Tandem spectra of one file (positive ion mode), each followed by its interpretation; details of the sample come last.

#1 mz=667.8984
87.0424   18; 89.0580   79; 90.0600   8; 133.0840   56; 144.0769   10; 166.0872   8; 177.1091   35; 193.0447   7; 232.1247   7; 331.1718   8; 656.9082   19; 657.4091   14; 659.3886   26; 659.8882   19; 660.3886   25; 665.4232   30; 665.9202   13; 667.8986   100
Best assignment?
Low-mass fragments fit 89.0580 C4H9O2+, 87.0424 C4H7O2+. Possible markers: 89.0580 (polyethylene glycol unit). It comes off at 3.8 min.

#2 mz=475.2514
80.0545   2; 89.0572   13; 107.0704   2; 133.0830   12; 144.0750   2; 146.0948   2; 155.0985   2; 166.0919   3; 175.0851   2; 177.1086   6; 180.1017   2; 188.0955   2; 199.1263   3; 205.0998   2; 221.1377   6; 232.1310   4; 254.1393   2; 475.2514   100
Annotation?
Tentative composition C21H40NaO10+. Another ion of the same compound would help confirm this. It comes off at 3.8 min.

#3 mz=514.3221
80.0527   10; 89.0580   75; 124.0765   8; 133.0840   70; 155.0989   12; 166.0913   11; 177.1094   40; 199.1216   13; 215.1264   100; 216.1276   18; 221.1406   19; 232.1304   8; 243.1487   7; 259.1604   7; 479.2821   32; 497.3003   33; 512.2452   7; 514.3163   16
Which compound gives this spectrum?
C23H48NO11+; most likely C23H44O11 as [M+NH4]+. No structure assigned. Estimated probability 0.89. It comes off at 3.9 min.
Peak assignments: m/z 514.3163 C23H48NO11+ (precursor); m/z 479.2821 C23H43O10+ (loss of H2O + NH3); m/z 232.1304 C14H18NO2+; m/z 215.1264 C11H19O4+; m/z 177.1094 C8H17O4+; m/z 133.0840 C6H13O3+; m/z 89.0580 C4H9O2+
Structure candidates for C23H44O11 [M+NH4]+, most likely first: O=C(O)CCCCCCCC(=O)OCCOCCOCCOCCOCCOCCOCCO (in silico) 0.18; not listed 0.82

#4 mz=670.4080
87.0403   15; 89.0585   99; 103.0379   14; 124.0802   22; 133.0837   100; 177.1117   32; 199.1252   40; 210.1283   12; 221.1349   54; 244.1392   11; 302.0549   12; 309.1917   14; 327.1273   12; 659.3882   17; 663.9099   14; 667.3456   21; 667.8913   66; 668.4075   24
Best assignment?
Low-mass fragments fit 103.0379 C4H7O3+, 89.0585 C4H9O2+. Possible markers: 89.0585 (polyethylene glycol unit). It comes off at 3.8 min.

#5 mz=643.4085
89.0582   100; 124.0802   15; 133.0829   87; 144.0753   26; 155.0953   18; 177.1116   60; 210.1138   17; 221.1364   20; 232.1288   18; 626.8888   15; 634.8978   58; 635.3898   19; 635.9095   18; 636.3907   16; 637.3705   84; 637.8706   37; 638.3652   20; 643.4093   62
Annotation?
Low-mass fragments fit 89.0582 C4H9O2+. Possible markers: 89.0582 (polyethylene glycol unit). It comes off at 3.8 min.

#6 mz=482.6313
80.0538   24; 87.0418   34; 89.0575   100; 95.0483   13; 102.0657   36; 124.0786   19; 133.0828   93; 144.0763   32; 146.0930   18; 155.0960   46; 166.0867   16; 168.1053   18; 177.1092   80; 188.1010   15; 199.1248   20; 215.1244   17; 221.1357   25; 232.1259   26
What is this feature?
Low-mass fragments fit 89.0575 C4H9O2+, 87.0418 C4H7O2+. Possible markers: 89.0575 (polyethylene glycol unit). It comes off at 3.9 min.

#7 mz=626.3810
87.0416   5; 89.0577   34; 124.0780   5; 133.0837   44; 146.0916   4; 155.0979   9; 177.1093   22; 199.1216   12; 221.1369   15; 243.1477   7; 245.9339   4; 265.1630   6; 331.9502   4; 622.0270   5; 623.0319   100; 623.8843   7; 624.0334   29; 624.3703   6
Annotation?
Low-mass fragments fit 89.0577 C4H9O2+, 87.0416 C4H7O2+. Possible markers: 89.0577 (polyethylene glycol unit). It comes off at 3.8 min.

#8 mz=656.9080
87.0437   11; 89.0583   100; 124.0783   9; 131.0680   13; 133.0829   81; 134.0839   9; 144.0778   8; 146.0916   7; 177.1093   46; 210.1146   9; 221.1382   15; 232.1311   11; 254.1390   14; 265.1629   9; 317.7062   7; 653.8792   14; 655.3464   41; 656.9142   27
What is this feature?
Low-mass fragments fit 89.0583 C4H9O2+, 87.0437 C4H7O2+. Possible markers: 89.0583 (polyethylene glycol unit). It comes off at 3.8 min.

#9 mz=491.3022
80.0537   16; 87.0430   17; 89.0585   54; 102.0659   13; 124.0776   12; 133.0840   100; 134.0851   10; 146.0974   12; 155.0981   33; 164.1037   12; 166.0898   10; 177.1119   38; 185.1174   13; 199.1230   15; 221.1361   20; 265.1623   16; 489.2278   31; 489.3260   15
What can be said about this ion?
Low-mass fragments fit 89.0585 C4H9O2+, 87.0430 C4H7O2+. Possible markers: 89.0585 (polyethylene glycol unit). It comes off at 3.9 min.

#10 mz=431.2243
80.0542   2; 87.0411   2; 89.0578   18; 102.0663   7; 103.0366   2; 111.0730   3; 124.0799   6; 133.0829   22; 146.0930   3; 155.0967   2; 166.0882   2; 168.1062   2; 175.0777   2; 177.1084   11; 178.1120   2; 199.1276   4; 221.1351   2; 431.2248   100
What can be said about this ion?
Tentative composition C19H36NaO9+. Another ion of the same compound would help confirm this. It comes off at 3.8 min.

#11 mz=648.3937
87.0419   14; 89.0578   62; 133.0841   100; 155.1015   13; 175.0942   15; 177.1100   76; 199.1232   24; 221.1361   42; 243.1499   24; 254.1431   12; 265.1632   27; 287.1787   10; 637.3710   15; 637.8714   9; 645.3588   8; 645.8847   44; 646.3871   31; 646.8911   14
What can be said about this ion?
Tentative composition C32H58NO12+. A better scan would help confirm this. Estimated probability 0.76. It comes off at 3.8 min.
Peak assignments: m/z 287.1787 C22H23+; m/z 265.1632 C12H25O6+; m/z 221.1361 C10H21O5+; m/z 177.1100 C8H17O4+; m/z 175.0942 C8H15O4+; m/z 133.0841 C6H13O3+; m/z 89.0578 C4H9O2+; m/z 87.0419 C4H7O2+

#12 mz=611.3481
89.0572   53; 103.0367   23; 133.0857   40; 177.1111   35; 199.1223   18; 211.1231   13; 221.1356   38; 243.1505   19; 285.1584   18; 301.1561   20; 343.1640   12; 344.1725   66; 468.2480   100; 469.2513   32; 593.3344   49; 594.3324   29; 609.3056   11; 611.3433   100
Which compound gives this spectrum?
Tentative composition C33H47N4O7+. A better scan would help confirm this. Estimated probability 0.53. It comes off at 3.8 min.
Peak assignments: m/z 611.3433 C33H47N4O7+ (precursor); m/z 344.1725 C22H22N3O+; m/z 301.1561 C22H21O+; m/z 199.1223 C13H15N2+

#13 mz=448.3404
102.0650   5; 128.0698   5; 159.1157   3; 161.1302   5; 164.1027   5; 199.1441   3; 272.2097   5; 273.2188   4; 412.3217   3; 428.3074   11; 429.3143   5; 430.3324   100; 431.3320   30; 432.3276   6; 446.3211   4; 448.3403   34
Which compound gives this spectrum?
The ion is C27H46NO4+. It comes off at 3.9 min.

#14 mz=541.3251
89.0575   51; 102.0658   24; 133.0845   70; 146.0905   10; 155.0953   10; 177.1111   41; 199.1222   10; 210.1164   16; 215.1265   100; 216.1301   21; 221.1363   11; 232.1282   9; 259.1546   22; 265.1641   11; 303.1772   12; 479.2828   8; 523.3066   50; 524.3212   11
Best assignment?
C25H49O12+; most likely C25H48O12 as [M+H]+. No structure assigned. A better scan would help confirm this. Estimated probability 0.82. It comes off at 4.0 min.
Peak assignments: m/z 523.3066 C25H47O11+ (loss of H2O); m/z 479.2828 C23H43O10+ (loss of C2H6O2); m/z 303.1772 C15H27O6+; m/z 265.1641 C12H25O6+; m/z 221.1363 C10H21O5+; m/z 215.1265 C11H19O4+; m/z 177.1111 C8H17O4+; m/z 133.0845 C6H13O3+; m/z 89.0575 C4H9O2+
Structure candidates for C25H48O12 [M+H]+, most likely first: O=C(O)CCCCCCCC(=O)OCCOCCOCCOCCOCCOCCOCCOCCO (in silico) 0.15; not listed 0.85

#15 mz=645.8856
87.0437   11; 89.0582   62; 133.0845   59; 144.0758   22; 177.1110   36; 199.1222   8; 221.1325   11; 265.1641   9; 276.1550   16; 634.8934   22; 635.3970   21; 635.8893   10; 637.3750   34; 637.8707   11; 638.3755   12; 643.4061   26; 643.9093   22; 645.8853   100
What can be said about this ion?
Low-mass fragments fit 89.0582 C4H9O2+, 87.0437 C4H7O2+. Possible markers: 89.0582 (polyethylene glycol unit). It comes off at 3.8 min.

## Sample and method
Species: Homo sapiens
Mass spectrometer: maXis impact HD
Study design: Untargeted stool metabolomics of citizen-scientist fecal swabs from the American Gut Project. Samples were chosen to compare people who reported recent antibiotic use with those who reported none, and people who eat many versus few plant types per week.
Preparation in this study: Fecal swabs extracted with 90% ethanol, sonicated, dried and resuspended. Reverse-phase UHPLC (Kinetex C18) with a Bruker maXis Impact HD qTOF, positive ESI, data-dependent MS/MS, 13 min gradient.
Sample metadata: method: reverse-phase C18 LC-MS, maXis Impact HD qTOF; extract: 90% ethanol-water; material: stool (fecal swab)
Data set: American Gut Phase 1 - Metabolomics
MassIVE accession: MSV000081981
